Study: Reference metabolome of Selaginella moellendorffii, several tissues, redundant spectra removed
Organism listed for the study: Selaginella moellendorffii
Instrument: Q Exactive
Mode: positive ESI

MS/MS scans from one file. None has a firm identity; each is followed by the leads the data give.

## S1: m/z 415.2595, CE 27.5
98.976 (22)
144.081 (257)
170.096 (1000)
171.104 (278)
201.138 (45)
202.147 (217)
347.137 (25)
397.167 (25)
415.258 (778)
Tentative formulas, best first: C24H35N2O4+, score 0.85. The first would be C24H34N2O4 as [M+H]+. If C24H35N2O4+: fragments: 201.138 C13H17N2+, 170.096 C12H12N+, 144.081 C10H10N+.

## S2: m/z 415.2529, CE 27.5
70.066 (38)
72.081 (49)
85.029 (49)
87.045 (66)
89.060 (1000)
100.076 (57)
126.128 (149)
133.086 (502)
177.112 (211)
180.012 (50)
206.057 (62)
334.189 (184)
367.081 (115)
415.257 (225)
Likely Nonaethylene glycol, OCCOCCOCCOCCOCCOCCOCCOCCOCCO (C18H38O10, [M+H]+). Class: Organooxygen compounds.
Ranked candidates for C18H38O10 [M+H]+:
- Nonaethylene glycol, OCCOCCOCCOCCOCCOCCOCCOCCOCCO, p=0.87
- not listed, p=0.13
Fragment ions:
- m/z 415.257 precursor
- m/z 177.112 C8H17O4+ (piece *CCOCCOCCOCCO)
- m/z 133.086 C6H13O3+ (piece *CCOCCOCCO)
- m/z 89.060 C4H9O2+ (piece *CCOCCO)
- m/z 87.045 C4H7O2+
- m/z 85.029 C4H5O2+

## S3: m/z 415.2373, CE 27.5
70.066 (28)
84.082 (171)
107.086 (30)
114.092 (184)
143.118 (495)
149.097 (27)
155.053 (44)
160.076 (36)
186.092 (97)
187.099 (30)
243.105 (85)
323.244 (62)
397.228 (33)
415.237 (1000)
Tentative formulas, best first: C19H35N4O4S+, score 0.64; C27H31N2O2+, score 0.36. The first would be C19H34N4O4S as [M+H]+. If C19H35N4O4S+: peaks explained: 397.228 C19H33N4O3S+, 323.244 C17H31N4O2+, 243.105 C12H19O3S+, 186.092 C12H12NO+, 160.076 C10H10NO+, 155.053 C8H11OS+, 149.097 C10H13O+, 143.118 C7H15N2O+, 114.092 C6H12NO+, 107.086 C8H11+, 84.082 C5H10N+, 70.066 C4H8N+.

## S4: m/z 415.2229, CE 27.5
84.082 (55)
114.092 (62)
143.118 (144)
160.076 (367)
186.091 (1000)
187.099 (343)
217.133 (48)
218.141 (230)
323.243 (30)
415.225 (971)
Tentative composition C23H31N2O5+.
Ranked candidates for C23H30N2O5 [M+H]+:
- CCC1C[N+]2([O-])CCc3c([nH]c4cccc(OC)c34)C2CC1C(=COC)C(=O)OC, p=0.11
- not listed, p=0.89
Fragment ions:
- m/z 415.225 precursor
- m/z 218.141 C13H18N2O+•
- m/z 217.133 C13H17N2O+
- m/z 187.099 C12H13NO+•
- m/z 186.091 C12H12NO+
- m/z 160.076 C10H10NO+
- m/z 143.118 C7H15N2O+
- m/z 114.092 C6H12NO+
- m/z 84.082 C5H10N+

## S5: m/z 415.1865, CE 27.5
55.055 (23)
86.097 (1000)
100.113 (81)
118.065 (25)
Tentative composition C22H27N2O6+.
Fragment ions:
- m/z 100.113 C6H14N+
- m/z 86.097 C5H12N+

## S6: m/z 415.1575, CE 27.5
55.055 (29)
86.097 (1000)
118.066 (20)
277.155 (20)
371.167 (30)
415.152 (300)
Fragments with one fitting formula: 86.097 C5H12N+. Commonly read as 86.097 (leucine or isoleucine immonium), though other structures fit.

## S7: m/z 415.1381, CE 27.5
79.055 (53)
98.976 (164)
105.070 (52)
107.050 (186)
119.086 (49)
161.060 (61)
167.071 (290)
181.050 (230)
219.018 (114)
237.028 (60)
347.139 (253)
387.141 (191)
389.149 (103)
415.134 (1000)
Fragments with one fitting formula: 167.071 C9H11O3+, 119.086 C9H11+, 107.050 C7H7O+, 105.070 C8H9+.

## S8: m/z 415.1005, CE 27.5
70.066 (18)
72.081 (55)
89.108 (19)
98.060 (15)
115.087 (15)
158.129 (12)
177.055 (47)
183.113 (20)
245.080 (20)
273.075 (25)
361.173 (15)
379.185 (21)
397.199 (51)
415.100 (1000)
Fragments with one fitting formula: 158.129 C7H16N3O+, 115.087 C5H11N2O+, 98.060 C5H8NO+, 89.108 C4H13N2+, 72.081 C4H10N+, 70.066 C4H8N+. Commonly read as 70.066 (proline immonium), though other structures fit.

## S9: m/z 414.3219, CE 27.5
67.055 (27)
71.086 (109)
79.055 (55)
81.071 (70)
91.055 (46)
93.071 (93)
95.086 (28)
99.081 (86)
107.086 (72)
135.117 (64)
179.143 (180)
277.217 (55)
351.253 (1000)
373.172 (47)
Ion C23H44NO5+, likely [M+NH4]+ of C23H40O5; structure open.
Fragment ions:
- m/z 351.253 C21H35O4+ (loss of C2H9NO)
- m/z 179.143 C12H19O+
- m/z 135.117 C10H15+
- m/z 107.086 C8H11+
- m/z 99.081 C6H11O+
- m/z 93.071 C7H9+
- m/z 91.055 C7H7+
- m/z 81.071 C6H9+
- m/z 79.055 C6H7+
- m/z 71.086 C5H11+

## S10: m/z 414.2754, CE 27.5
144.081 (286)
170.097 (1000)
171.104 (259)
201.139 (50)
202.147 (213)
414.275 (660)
Tentative composition C24H36N3O3+.
Fragment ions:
- m/z 414.275 precursor
- m/z 202.147 C13H18N2+•
- m/z 201.139 C13H17N2+
- m/z 171.104 C12H13N+•
- m/z 170.097 C12H12N+
- m/z 144.081 C10H10N+

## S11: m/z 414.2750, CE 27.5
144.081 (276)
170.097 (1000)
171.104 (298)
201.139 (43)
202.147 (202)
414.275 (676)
Tentative composition C24H36N3O3+.
Fragment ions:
- m/z 414.275 precursor
- m/z 202.147 C13H18N2+•
- m/z 201.139 C13H17N2+
- m/z 171.104 C12H13N+•
- m/z 170.097 C12H12N+
- m/z 144.081 C10H10N+

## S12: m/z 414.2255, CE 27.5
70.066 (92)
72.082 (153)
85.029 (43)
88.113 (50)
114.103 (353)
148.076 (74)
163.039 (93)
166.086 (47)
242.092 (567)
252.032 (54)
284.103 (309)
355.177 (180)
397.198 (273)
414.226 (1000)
Fragments with one fitting formula: 114.103 C5H12N3+, 88.113 C5H14N+, 85.029 C4H5O2+. Tentative formulas, best first: C20H28N7O3+, score 0.13.

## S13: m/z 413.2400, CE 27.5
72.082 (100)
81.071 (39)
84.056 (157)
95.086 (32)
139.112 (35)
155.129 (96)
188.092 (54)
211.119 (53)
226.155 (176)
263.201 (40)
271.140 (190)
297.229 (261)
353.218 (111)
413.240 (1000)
Mass differences fit C2H4O2 to 353.218. Fragments with one fitting formula: 155.129 C7H15N4+, 139.112 C9H15O+, 95.086 C7H11+, 81.071 C6H9+. Tentative formulas, best first: C19H33N4O6+, score 0.15.

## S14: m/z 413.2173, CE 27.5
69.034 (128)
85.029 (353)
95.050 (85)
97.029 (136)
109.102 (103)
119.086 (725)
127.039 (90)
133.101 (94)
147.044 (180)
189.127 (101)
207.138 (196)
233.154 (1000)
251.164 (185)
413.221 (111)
Ion C21H33O8+, likely [M+H]+ of C21H32O8; structure open.
Fragment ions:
- m/z 413.221 precursor
- m/z 251.164 C15H23O3+
- m/z 233.154 C15H21O2+
- m/z 207.138 C13H19O2+
- m/z 189.127 C13H17O+
- m/z 147.044 C9H7O2+
- m/z 133.101 C10H13+
- m/z 127.039 C6H7O3+
- m/z 119.086 C9H11+
- m/z 109.102 C8H13+
- m/z 97.029 C5H5O2+
- m/z 95.050 C6H7O+
- m/z 85.029 C4H5O2+
- m/z 69.034 C4H5O+

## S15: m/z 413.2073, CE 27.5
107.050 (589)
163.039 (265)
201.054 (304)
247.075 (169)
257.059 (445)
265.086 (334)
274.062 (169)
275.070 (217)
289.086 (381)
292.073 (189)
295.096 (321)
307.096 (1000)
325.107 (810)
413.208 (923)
Tentative formulas, best first: C23H29N2O5+, score 0.69. The first would be C23H28N2O5 as [M+H]+. If C23H29N2O5+: fragments: 325.107 C19H17O5+, 295.096 C18H15O4+, 265.086 C17H13O3+, 201.054 C12H9O3+, 163.039 C9H7O3+, 107.050 C7H7O+.

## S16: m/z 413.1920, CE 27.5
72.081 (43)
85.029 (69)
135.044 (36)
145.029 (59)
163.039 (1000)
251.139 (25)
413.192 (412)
[M+H]+ of C19H28N2O8; a weak lead is N-caffeoylputrescine glycoside, NCCCCNC(=O)C=Cc1ccc(O)c(OC2OC(CO)C(O)C(O)C2O)c1 or something close to it. Class: Organooxygen compounds.
Ranked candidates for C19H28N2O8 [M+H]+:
- N-caffeoylputrescine glycoside, NCCCCNC(=O)C=Cc1ccc(O)c(OC2OC(CO)C(O)C(O)C2O)c1, p=0.56
- NCCCCNC(=O)C=Cc1ccc(OC2OC(CO)C(O)C(O)C2O)c(O)c1 (in silico), p=0.05
- not listed, p=0.39
Fragment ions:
- m/z 413.192 precursor
- m/z 163.039 C9H7O3+
- m/z 145.029 C9H5O2+
- m/z 85.029 C4H5O2+
- m/z 72.081 C4H10N+

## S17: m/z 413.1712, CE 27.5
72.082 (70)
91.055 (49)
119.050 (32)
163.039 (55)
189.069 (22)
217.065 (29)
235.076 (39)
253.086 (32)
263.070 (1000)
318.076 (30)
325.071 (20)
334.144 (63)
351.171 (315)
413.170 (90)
Tentative composition C22H25N2O6+.
Fragment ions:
- m/z 413.170 precursor
- m/z 351.171 C21H23N2O3+ (loss of CH2O3)
- m/z 334.144 C21H20NO3+ (loss of CH5NO3)
- m/z 263.070 C17H11O3+
- m/z 163.039 C9H7O3+
- m/z 91.055 C7H7+
- m/z 72.082 C4H10N+

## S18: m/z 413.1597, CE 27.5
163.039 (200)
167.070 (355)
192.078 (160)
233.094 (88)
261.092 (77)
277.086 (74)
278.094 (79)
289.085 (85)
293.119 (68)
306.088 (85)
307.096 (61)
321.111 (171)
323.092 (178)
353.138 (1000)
Tentative composition C23H25O7+.
Fragment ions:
- m/z 353.138 C21H21O5+ (loss of C2H4O2)
- m/z 323.092 C19H15O5+ (loss of C4H10O2)
- m/z 277.086 C18H13O3+
- m/z 261.092 C18H13O2+
- m/z 192.078 C11H12O3+•
- m/z 167.070 C9H11O3+
- m/z 163.039 C9H7O3+

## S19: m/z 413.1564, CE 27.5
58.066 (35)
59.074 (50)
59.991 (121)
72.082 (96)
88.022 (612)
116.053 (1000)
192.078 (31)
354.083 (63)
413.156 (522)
Tentative composition C19H29N2O4S2+.
Ranked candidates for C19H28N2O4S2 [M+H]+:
- CCN(CC)C(=S)S(=O)CCC(=O)NC(=O)Oc1ccc(C(C)(C)C)cc1 (in silico), p=0.10
- not listed, p=0.90
Fragment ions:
- m/z 413.156 precursor
- m/z 354.083 C16H20NO4S2+ (loss of C3H9N)
- m/z 116.053 C5H10NS+
- m/z 88.022 C3H6NS+
- m/z 72.082 C4H10N+
- m/z 59.991 CH2NS+

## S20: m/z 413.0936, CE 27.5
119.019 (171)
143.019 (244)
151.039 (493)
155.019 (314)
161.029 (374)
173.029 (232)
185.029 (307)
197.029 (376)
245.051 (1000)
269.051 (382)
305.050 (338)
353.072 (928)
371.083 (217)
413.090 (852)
Mass differences fit C2H2O to 371.083.

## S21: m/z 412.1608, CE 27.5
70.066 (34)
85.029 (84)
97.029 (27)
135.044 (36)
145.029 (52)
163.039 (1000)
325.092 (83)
Ion C19H26NO9+, likely [M+NH4]+ of C19H22O9; structure open.
Fragment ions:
- m/z 325.092 C15H17O8+ (loss of C4H9NO)
- m/z 163.039 C9H7O3+
- m/z 145.029 C9H5O2+
- m/z 85.029 C4H5O2+

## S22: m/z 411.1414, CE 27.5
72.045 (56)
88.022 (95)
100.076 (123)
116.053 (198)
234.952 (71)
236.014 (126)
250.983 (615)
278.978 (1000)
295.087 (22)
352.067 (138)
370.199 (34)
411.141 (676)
Mass differences fit C3H9N to 352.067. Fragments with one fitting formula: 100.076 C5H10NO+. Tentative formulas, best first: C19H27N2O4S2+, score 0.11.

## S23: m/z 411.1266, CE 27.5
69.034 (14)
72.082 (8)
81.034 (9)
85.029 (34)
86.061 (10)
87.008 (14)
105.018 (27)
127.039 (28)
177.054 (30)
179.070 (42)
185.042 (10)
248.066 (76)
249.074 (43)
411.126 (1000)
Tentative composition C17H24NaO10+.
Ranked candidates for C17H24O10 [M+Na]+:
- COc1cc(C2OC2CO)cc(OC)c1OC1OC(CO)C(O)C(O)C1O, p=0.14
- COC(=O)C1=COC(OC2OC(CO)C(O)C(O)C2O)C2C(OC)=CCC12, p=0.06
- not listed, p=0.80
Fragment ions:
- m/z 411.126 precursor
- m/z 249.074 C11H14NaO5+
- m/z 248.066 C11H13NaO5+•
- m/z 185.042 C6H10NaO5+
- m/z 179.070 C10H11O3+
- m/z 177.054 C10H9O3+
- m/z 127.039 C6H7O3+
- m/z 105.018 C3H5O4+
- m/z 87.008 C3H3O3+
- m/z 85.029 C4H5O2+
- m/z 81.034 C5H5O+
- m/z 69.034 C4H5O+

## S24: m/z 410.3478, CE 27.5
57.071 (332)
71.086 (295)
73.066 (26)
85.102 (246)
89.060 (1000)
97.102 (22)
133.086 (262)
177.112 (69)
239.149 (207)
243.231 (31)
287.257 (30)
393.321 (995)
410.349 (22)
[M+NH4]+ of C21H44O6; a weak lead is 2-[2-[2-[2-(2-undecoxyethoxy)ethoxy]ethoxy]ethoxy]ethanol, CCCCCCCCCCCOCCOCCOCCOCCOCCO or something close to it. Class: Organooxygen compounds.
Ranked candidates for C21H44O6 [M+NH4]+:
- 2-[2-[2-[2-(2-undecoxyethoxy)ethoxy]ethoxy]ethoxy]ethanol, CCCCCCCCCCCOCCOCCOCCOCCOCCO, p=0.57
- CC(C)CCCCCCCCOCCOCCOCCOCCOCCO, p=0.06
- CCCCCCCC(C)CCOCCOCCOCCOCCOCCO, p=0.05
- CCC(C)CCCCCCCOCCOCCOCCOCCOCCO, p=0.05
- not listed, p=0.27
Fragment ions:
- m/z 410.349 precursor
- m/z 393.321 C21H45O6+ (loss of NH3)
- m/z 239.149 C10H23O6+
- m/z 85.102 C6H13+
- m/z 71.086 C5H11+
- m/z 57.071 C4H9+

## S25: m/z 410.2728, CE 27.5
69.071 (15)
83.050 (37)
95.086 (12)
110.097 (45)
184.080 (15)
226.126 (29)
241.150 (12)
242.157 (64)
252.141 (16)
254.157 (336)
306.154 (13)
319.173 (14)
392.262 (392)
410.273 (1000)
Tentative composition C23H40NO3S+.
Fragment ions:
- m/z 410.273 precursor
- m/z 392.262 C23H38NO2S+ (loss of H2O)
- m/z 254.157 C14H24NOS+
- m/z 252.141 C14H22NOS+
- m/z 242.157 C13H24NOS+
- m/z 226.126 C12H20NOS+
- m/z 110.097 C7H12N+
- m/z 83.050 C5H7O+

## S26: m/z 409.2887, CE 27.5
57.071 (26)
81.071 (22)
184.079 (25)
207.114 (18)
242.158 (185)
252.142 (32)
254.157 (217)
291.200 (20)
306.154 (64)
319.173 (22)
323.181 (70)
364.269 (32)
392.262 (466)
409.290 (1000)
Mass differences fit NH3 to 392.262. Tentative formulas, best first: C23H41N2O2S+, score 0.90. The first would be C23H40N2O2S as [M+H]+. If C23H41N2O2S+: fragment formulas: 392.262 C23H38NO2S+, 254.157 C14H24NOS+, 252.142 C14H22NOS+, 242.158 C13H24NOS+, 184.079 C9H14NOS+, 81.071 C6H9+, 57.071 C4H9+.

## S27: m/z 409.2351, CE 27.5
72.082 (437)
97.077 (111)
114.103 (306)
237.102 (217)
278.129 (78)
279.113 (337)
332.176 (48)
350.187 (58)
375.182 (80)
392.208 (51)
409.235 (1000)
Mass differences fit NH3 to 392.208. Fragments with one fitting formula: 114.103 C5H12N3+, 97.077 C5H9N2+.

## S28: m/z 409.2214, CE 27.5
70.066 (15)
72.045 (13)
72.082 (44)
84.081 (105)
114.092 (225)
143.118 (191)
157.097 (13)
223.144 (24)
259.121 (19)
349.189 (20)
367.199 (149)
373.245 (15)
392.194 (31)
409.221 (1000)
Fragments with one fitting formula: 143.118 C7H15N2O+, 114.092 C6H12NO+, 84.081 C5H10N+. Commonly read as 84.081 (lysine or pipecolate immonium), though other structures fit. Tentative formulas, best first: C21H30N4NaO3+, score 0.14; C18H34KN4O4+, score 0.11.

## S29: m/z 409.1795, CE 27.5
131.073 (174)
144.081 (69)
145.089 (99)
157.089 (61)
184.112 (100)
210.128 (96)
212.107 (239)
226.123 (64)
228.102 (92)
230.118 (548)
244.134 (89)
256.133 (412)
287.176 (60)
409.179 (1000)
Tentative formulas, best first: C20H29N2O5S+, score 0.83. The first would be C20H28N2O5S as [M+H]+. If C20H29N2O5S+: main product ions: 287.176 C17H23N2O2+, 256.133 C16H18NO2+, 244.134 C15H18NO2+, 230.118 C14H16NO2+, 228.102 C14H14NO2+, 226.123 C15H16NO+, 212.107 C14H14NO+, 210.128 C15H16N+, 184.112 C13H14N+, 144.081 C10H10N+.
